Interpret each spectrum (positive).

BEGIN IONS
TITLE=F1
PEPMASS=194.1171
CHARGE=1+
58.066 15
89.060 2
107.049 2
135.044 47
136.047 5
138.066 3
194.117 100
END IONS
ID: [M]+ of C11H16NO2; a weak lead is (4-carboxyphenyl)methyl-trimethylazanium, C[N+](C)(C)Cc1ccc(C(=O)O)cc1 or something close to it. Confidence 0.52. Observed at 275 s.
Annotated peaks: 58.066 C3H8N+ | 107.049 C7H7O+ | 135.044 C8H7O2+ | 194.117 C11H16NO2+ precursor
Ranked candidates for C11H16NO2 [M]+: (4-carboxyphenyl)methyl-trimethylazanium, C[N+](C)(C)Cc1ccc(C(=O)O)cc1, p=0.28 | (3-carboxyphenyl)methyl-trimethylazanium, C[N+](C)(C)Cc1cccc(C(=O)O)c1, p=0.06 | something else, p=0.66

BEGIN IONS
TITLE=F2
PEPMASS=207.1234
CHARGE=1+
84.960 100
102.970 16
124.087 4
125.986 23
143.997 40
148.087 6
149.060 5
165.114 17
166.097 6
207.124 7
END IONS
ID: Best ion formula, uncertain: C10H15N4O+. The call may need more than this one scan. Some main peaks are unassigned, so the spectrum may be mixed. Observed at 276 s.

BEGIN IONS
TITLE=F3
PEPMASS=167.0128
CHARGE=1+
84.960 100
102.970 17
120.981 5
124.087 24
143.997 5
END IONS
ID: Probably not a sample metabolite as such: calcium adduct ion, CaC5H7N2O2+. Confidence 0.89. Observed at 281 s.

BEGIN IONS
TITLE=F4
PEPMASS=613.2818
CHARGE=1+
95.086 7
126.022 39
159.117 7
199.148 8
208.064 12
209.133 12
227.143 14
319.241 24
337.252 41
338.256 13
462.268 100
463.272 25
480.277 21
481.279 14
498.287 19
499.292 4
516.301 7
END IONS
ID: [M+NH4]+ of C26H45NO10S2; a weak lead is 3-Sulfocholyltaurine, CC(CCC(=O)NCCS(=O)(=O)O)C1CCC2C3C(O)CC4CC(OS(=O)(=O)O)CCC4(C)C3CC(O)C12C or something close to it. Confidence 0.52. Observed at 281 s.
Annotated peaks: 95.086 C7H11+ | 126.022 C2H8NO3S+ | 159.117 C12H15+ | 199.148 C15H19+ | 208.064 C7H14NO4S+ | 227.143 C16H19O+ | 462.268 C22H40NO9+ | 480.277 C22H42NO10+ | 481.279 C22H45N2O5S2+ | 516.301 C26H46NO7S+
Ranked candidates for C26H45NO10S2 [M+NH4]+: 3-Sulfocholyltaurine, CC(CCC(=O)NCCS(=O)(=O)O)C1CCC2C3C(O)CC4CC(OS(=O)(=O)O)CCC4(C)C3CC(O)C12C, p=0.28 | CC(CCC(=O)NCCS(=O)(=O)O)C1CCC2C3C(OS(=O)(=O)O)CC4CC(O)CCC4(C)C3CC(O)C12C, p=0.14 | CC(CCC(=O)NCCS(=O)(=O)O)C1CCC2C3C(O)CC4CC(O)CCC4(C)C3CC(OS(=O)(=O)O)C12C (in silico), p=0.03 | something else, p=0.55

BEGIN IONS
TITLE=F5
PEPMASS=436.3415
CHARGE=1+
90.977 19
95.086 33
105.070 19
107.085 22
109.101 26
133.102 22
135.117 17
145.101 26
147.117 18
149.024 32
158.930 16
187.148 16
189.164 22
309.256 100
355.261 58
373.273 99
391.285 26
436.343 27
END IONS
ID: Ion C26H46NO4+, likely [M+NH4]+ of C26H42O4; structure open. Confidence 0.87. Observed at 284 s.
Annotated peaks: 95.086 C7H11+ | 105.070 C8H9+ | 107.085 C8H11+ | 109.101 C8H13+ | 133.102 C10H13+ | 135.117 C10H15+ | 145.101 C11H13+ | 147.117 C11H15+ | 149.024 C8H5O3+ | 187.148 C14H19+ | 189.164 C14H21+ | 309.256 C23H33+ | 355.261 C24H35O2+ | 373.273 C24H37O3+ | 391.285 C24H39O4+ | 436.343 C26H46NO4+ precursor
Ranked candidates for C26H42O4 [M+NH4]+: CCOC(=O)CCC(C)C1CCC2C3CCC4CC(O)CCC4(C)C3CC(=O)C12C (in silico), p=0.13 | COC(=O)CCC(C)C1CCC2C3CCC4CC(OC)CCC4(C)C3CC(=O)C12C, p=0.06 | something else, p=0.81

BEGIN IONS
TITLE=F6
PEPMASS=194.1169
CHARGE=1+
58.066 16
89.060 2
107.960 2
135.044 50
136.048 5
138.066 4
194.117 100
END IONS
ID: Ion C11H16NO2+, likely [M]+ of C11H16NO2; structure open. Confidence 0.86. Observed at 285 s.
Annotated peaks: 58.066 C3H8N+ | 135.044 C8H7O2+ | 194.117 C11H16NO2+ precursor
Ranked candidates for C11H16NO2 [M]+: (4-carboxyphenyl)methyl-trimethylazanium, C[N+](C)(C)Cc1ccc(C(=O)O)cc1, p=0.56 | (3-carboxyphenyl)methyl-trimethylazanium, C[N+](C)(C)Cc1cccc(C(=O)O)c1, p=0.06 | something else, p=0.38

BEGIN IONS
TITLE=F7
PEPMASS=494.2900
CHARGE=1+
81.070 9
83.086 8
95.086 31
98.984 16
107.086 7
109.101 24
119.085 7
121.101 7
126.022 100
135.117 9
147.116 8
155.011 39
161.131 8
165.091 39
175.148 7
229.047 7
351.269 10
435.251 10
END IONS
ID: Small ions: 147.116 C11H15+, 135.117 C10H15+, 121.101 C9H13+, 119.085 C9H11+, 109.101 C8H13+, 107.086 C8H11+, 95.086 C7H11+, 83.086 C6H11+, 81.070 C6H9+. No formula scored well. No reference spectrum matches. Observed at 285 s.

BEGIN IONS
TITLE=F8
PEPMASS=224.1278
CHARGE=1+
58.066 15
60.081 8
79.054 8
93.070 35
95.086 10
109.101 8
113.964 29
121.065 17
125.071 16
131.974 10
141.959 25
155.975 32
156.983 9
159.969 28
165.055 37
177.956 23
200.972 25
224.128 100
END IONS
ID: The ion is C12H18NO3+. Observed at 287 s.

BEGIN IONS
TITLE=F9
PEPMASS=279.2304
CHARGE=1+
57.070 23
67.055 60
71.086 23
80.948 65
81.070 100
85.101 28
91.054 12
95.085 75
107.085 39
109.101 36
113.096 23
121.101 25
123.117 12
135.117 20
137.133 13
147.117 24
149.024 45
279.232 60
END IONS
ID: A weak lead: FA 18:2;O, C18H32O3, [M+H-H2O]+. Confidence 0.53. Observed at 289 s.
Annotated peaks: 57.070 C4H9+ | 67.055 C5H7+ | 71.086 C5H11+ | 81.070 C6H9+ | 85.101 C6H13+ | 91.054 C7H7+ | 95.085 C7H11+ | 107.085 C8H11+ | 109.101 C8H13+ | 113.096 C7H13O+ | 121.101 C9H13+ | 123.117 C9H15+ | 135.117 C10H15+ | 137.133 C10H17+ | 147.117 C11H15+ | 279.232 C18H31O2+ precursor

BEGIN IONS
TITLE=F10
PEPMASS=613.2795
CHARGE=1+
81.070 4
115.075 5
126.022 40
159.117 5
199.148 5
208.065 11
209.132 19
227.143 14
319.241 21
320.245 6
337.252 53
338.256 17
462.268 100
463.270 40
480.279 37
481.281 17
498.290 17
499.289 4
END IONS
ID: [M+NH4]+ of C26H45NO10S2; a weak lead is 3-Sulfocholyltaurine, CC(CCC(=O)NCCS(=O)(=O)O)C1CCC2C3C(O)CC4CC(OS(=O)(=O)O)CCC4(C)C3CC(O)C12C or something close to it. Confidence 0.52. Observed at 292 s.
Annotated peaks: 81.070 C6H9+ | 115.075 C6H11O2+ | 126.022 C2H8NO3S+ | 159.117 C12H15+ | 199.148 C15H19+ | 208.065 C7H14NO4S+ | 227.143 C16H19O+ | 498.290 C23H48NO6S2+
Ranked candidates for C26H45NO10S2 [M+NH4]+: 3-Sulfocholyltaurine, CC(CCC(=O)NCCS(=O)(=O)O)C1CCC2C3C(O)CC4CC(OS(=O)(=O)O)CCC4(C)C3CC(O)C12C, p=0.28 | CC(CCC(=O)NCCS(=O)(=O)O)C1CCC2C3C(OS(=O)(=O)O)CC4CC(O)CCC4(C)C3CC(O)C12C, p=0.14 | CC(CCC(=O)NCCS(=O)(=O)O)C1CCC2C3C(O)CC4CC(O)CCC4(C)C3CC(OS(=O)(=O)O)C12C (in silico), p=0.03 | something else, p=0.55

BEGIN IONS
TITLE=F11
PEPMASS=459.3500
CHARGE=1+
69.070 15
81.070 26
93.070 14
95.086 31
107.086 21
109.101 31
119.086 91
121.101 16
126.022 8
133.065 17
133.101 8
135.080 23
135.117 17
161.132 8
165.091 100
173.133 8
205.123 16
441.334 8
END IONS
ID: The ion is C29H47O4+. Class: Prenol lipids. This scan alone may not settle the call. Confidence 0.91. Observed at 295 s.
Annotated peaks: 69.070 C5H9+ | 81.070 C6H9+ | 93.070 C7H9+ | 95.086 C7H11+ | 107.086 C8H11+ | 109.101 C8H13+ | 119.086 C9H11+ | 121.101 C9H13+ | 133.065 C9H9O+ | 133.101 C10H13+ | 135.080 C9H11O+ | 135.117 C10H15+ | 161.132 C12H17+ | 165.091 C10H13O2+ | 173.133 C13H17+ | 205.123 C13H17O2+ | 441.334 C29H45O3+
Ranked candidates for C29H46O4 [M+H]+: CC(=CCCC(C)CCCC(C)CCCC1(C)CCc2c(C)c(O)c(C)c(C)c2O1)C(=O)O (in silico), p=0.08 | Cc1c(C)c2c(c(C=O)c1O)CCC(C)(C(=O)CCC(C)CCCC(C)CCCC(C)C)O2, p=0.05 | something else, p=0.87

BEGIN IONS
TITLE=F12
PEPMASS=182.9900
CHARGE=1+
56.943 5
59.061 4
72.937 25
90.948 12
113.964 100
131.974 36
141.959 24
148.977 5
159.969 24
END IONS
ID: Reads as inorganic or metal-containing ion. Confidence 0.80. Observed at 301 s.

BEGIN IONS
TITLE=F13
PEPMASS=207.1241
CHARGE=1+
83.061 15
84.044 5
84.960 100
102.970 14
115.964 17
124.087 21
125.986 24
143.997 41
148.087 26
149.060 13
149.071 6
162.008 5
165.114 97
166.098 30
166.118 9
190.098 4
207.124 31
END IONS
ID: The ion is C10H15N4O+. Confidence 0.96. Observed at 303 s.
Annotated peaks: 83.061 C4H7N2+ | 84.044 C4H6NO+ | 124.087 C6H10N3+ | 148.087 C8H10N3+ | 149.060 C7H7N3O+• | 149.071 C8H9N2O+ | 165.114 C8H13N4+ | 166.098 C8H12N3O+ | 190.098 C10H12N3O+ | 207.124 C10H15N4O+ precursor

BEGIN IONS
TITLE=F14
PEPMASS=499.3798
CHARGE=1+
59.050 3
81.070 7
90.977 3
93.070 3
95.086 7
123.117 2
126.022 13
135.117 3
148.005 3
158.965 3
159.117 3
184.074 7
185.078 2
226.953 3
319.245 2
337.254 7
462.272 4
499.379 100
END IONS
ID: Small ions: 159.117 C12H15+, 135.117 C10H15+, 123.117 C9H15+, 95.086 C7H11+, 93.070 C7H9+, 81.070 C6H9+, 59.050 C3H7O+. No formula scored well. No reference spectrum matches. Observed at 307 s.

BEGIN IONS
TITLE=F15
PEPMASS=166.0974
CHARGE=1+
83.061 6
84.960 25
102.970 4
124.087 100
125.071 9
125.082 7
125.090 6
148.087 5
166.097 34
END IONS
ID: Ion C8H12N3O+, likely [M+H]+ of C8H11N3O; structure open. Confidence 0.87. Observed at 311 s.
Annotated peaks: 83.061 C4H7N2+ | 124.087 C6H10N3+ | 125.071 C6H9N2O+ | 148.087 C8H10N3+ | 166.097 C8H12N3O+ precursor
Ranked candidates for C8H11N3O [M+H]+: N-(2,4-diaminophenyl)acetamide, CC(=O)Nc1ccc(N)cc1N, p=0.08 | CC(=O)Nc1cnc(C)nc1C (in silico), p=0.05 | N-(2,5-dimethylpyrimidin-4-yl)acetamide, CC(=O)Nc1nc(C)ncc1C (in silico), p=0.03 | something else, p=0.84

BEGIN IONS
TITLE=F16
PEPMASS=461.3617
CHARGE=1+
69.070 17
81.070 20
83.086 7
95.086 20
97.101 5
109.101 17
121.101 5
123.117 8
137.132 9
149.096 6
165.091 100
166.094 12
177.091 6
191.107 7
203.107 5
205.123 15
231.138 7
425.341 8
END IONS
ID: [M+H]+ of C29H48O4; a weak lead is 13'-carboxy-alpha-tocopherol, Cc1c(C)c2c(c(C)c1O)CCC(C)(CCCC(C)CCCC(C)CCCC(C)C(=O)O)O2 or something close to it. Confidence 0.52. Observed at 315 s.
Annotated peaks: 69.070 C5H9+ | 81.070 C6H9+ | 83.086 C6H11+ | 95.086 C7H11+ | 97.101 C7H13+ | 109.101 C8H13+ | 121.101 C9H13+ | 123.117 C9H15+ | 137.132 C10H17+ | 149.096 C10H13O+ | 165.091 C10H13O2+ | 177.091 C11H13O2+ | 191.107 C12H15O2+ | 203.107 C13H15O2+ | 205.123 C13H17O2+ | 231.138 C15H19O2+ | 425.341 C29H45O2+
Ranked candidates for C29H48O4 [M+H]+: 13'-carboxy-alpha-tocopherol, Cc1c(C)c2c(c(C)c1O)CCC(C)(CCCC(C)CCCC(C)CCCC(C)C(=O)O)O2, p=0.52 | something else, p=0.48

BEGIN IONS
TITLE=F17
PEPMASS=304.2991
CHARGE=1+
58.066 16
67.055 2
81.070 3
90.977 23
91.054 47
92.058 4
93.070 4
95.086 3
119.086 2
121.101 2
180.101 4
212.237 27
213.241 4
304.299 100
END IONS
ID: Likely Benzododecinium, CCCCCCCCCCCC[N+](C)(C)Cc1ccccc1 or a close isomer (C21H38N, [M]+). Class: Benzene and substituted derivatives. Confidence 0.77. Observed at 318 s.
Annotated peaks: 58.066 C3H8N+ | 67.055 C5H7+ | 81.070 C6H9+ | 91.054 C7H7+ | 93.070 C7H9+ | 95.086 C7H11+ | 119.086 C9H11+ | 121.101 C9H13+ | 212.237 C14H30N+ | 304.299 C21H38N+ precursor
Ranked candidates for C21H38N [M]+: Benzododecinium, CCCCCCCCCCCC[N+](C)(C)Cc1ccccc1, p=0.77 | something else, p=0.23

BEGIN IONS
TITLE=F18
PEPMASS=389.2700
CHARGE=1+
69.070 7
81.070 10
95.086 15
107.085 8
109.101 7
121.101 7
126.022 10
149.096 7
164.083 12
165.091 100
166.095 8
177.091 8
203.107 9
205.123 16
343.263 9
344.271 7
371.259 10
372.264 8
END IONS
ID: Ion C24H37O4+, likely [M+H]+ of C24H36O4; structure open. Confidence 0.82. Observed at 326 s.
Annotated peaks: 69.070 C5H9+ | 81.070 C6H9+ | 95.086 C7H11+ | 107.085 C8H11+ | 109.101 C8H13+ | 121.101 C9H13+ | 149.096 C10H13O+ | 164.083 C10H12O2+• | 165.091 C10H13O2+ | 177.091 C11H13O2+ | 203.107 C13H15O2+ | 205.123 C13H17O2+ | 343.263 C23H35O2+ | 371.259 C24H35O3+
Ranked candidates for C24H36O4 [M+H]+: CC(=CCCC(C)CCCC1(C)CCc2c(C)c(O)c(C)c(C)c2O1)C(=O)O (in silico), p=0.12 | something else, p=0.88

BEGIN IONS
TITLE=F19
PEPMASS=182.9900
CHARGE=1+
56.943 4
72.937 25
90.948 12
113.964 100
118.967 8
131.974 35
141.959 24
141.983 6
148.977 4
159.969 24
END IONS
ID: Reads as inorganic or metal-containing ion. Confidence 0.80. Observed at 326 s.

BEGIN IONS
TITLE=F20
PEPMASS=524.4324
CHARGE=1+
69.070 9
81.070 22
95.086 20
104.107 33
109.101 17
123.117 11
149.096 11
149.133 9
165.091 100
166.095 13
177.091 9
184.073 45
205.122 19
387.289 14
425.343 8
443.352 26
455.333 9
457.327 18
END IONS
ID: Small ions: 149.133 C11H17+, 123.117 C9H15+, 109.101 C8H13+, 104.107 C5H14NO+, 95.086 C7H11+, 81.070 C6H9+, 69.070 C5H9+. No formula scored well. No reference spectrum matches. Observed at 328 s.

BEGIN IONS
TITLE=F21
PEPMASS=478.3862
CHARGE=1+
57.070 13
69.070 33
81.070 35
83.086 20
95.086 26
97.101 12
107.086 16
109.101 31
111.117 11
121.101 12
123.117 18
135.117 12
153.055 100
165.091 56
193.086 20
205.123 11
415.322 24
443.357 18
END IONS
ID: Small ions: 135.117 C10H15+, 123.117 C9H15+, 121.101 C9H13+, 111.117 C8H15+, 109.101 C8H13+, 107.086 C8H11+, 97.101 C7H13+, 95.086 C7H11+, 83.086 C6H11+, 81.070 C6H9+, 69.070 C5H9+, 57.070 C4H9+. No formula scored well. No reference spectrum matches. Observed at 345 s.

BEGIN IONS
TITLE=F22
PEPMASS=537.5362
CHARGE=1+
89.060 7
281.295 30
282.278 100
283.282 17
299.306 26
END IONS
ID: [M+H]+ of C34H68N2O2; a weak lead is N-[2-(hexadecanoylamino)ethyl]hexadecanamide, CCCCCCCCCCCCCCCC(=O)NCCNC(=O)CCCCCCCCCCCCCCC or something close to it. Confidence 0.68. Observed at 348 s.
Annotated peaks: 281.295 C18H37N2+ | 282.278 C18H36NO+ | 299.306 C18H39N2O+
Ranked candidates for C34H68N2O2 [M+H]+: N-[2-(hexadecanoylamino)ethyl]hexadecanamide, CCCCCCCCCCCCCCCC(=O)NCCNC(=O)CCCCCCCCCCCCCCC, p=0.68 | something else, p=0.32

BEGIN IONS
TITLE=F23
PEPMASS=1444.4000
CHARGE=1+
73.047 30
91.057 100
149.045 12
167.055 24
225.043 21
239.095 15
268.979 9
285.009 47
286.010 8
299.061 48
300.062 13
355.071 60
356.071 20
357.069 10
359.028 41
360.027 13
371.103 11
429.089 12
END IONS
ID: Reads as siloxane background ion. Confidence 0.95. Observed at 349 s.

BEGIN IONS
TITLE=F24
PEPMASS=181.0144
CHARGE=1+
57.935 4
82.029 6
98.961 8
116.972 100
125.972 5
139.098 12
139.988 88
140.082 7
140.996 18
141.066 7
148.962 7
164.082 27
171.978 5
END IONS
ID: Probably not a sample metabolite as such: nickel adduct ion, NiC6H9N3+. Confidence 0.54. Observed at 349 s.

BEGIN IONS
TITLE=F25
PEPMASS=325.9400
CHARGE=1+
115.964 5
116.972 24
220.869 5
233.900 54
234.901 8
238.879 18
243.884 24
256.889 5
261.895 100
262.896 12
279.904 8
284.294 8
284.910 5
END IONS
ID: Reads as inorganic or metal-containing ion. Confidence 0.80. Observed at 350 s.

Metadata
Sample origin: Mus musculus
MS platform: Q Exactive
Preparation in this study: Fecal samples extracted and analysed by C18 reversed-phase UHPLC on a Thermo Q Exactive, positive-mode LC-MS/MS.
Latitude and longitude as deposited: 42.06 N, 87.67 W
Medium: high-fat diet
Material: feces
Time: day 4 of sleep disruption
Treatment: sleep disruption
Method: C18 RP UHPLC, Q Exactive, positive mode
Strain: C57BL/6N
Project: ONR MouseStudy
Keywords: Sleep Disruption
